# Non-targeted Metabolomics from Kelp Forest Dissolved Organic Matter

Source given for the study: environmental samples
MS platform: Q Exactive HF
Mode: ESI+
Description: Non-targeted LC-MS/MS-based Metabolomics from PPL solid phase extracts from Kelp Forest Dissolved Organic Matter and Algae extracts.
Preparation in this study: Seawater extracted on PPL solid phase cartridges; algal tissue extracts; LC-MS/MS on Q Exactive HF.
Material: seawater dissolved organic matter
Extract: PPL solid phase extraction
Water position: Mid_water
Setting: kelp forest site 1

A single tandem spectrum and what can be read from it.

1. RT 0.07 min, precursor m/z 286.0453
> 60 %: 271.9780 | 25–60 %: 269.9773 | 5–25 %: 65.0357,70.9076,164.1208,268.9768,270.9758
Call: Likely inorganic or metal-containing ion. A better scan would help confirm this. (p = 0.78)
